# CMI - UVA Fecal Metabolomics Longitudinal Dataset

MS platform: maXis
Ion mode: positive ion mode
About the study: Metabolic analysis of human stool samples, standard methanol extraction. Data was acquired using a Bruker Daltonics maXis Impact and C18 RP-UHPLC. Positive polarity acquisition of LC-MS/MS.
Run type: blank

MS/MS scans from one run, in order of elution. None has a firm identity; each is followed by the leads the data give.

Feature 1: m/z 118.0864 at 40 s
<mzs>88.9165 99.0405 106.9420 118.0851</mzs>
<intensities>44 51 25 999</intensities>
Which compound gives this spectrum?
Best ion formula, uncertain: C5H12NO2+.

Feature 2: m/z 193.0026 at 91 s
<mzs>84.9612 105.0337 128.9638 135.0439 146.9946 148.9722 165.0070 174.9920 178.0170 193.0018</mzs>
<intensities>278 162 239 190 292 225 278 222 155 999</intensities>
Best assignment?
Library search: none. No formula scored well. Losses from the precursor: H2O to 174.9920, CO to 165.0070.

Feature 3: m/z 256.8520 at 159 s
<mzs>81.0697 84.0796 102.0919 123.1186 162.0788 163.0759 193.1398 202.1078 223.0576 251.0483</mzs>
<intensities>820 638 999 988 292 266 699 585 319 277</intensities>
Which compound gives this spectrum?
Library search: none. No formula scored well.

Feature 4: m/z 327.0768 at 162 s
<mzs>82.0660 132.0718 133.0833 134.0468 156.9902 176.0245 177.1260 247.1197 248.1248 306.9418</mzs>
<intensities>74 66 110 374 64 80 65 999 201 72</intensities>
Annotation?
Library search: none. No formula scored well. Losses from the precursor: SO3 to 247.1197. Low-mass fragments fit 82.0660 C5H8N+.

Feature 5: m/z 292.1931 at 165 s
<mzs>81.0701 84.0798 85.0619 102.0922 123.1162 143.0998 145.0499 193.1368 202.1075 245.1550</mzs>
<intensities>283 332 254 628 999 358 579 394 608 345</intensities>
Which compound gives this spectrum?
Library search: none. No formula scored well. Low-mass fragments fit 102.0922 C5H12NO+, 84.0798 C5H10N+, 81.0701 C6H9+.

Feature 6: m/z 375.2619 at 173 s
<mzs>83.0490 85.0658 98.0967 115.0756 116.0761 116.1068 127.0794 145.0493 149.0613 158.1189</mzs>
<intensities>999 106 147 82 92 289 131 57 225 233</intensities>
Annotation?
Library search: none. No formula scored well. Low-mass fragments fit 98.0967 C6H12N+, 85.0658 C5H9O+.

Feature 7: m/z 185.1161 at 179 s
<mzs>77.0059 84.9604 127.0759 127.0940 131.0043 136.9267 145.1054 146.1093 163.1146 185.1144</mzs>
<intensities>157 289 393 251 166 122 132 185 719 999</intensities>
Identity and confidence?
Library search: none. No formula scored well. Low-mass fragments fit 127.0759 C7H11O2+.

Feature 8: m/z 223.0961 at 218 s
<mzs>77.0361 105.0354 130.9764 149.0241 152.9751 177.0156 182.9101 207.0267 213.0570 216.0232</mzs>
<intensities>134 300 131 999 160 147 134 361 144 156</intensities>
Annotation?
Ion C12H15O4+, likely [M+H]+ of C12H14O4; structure open. Much of the strong signal is not assigned to this ion.
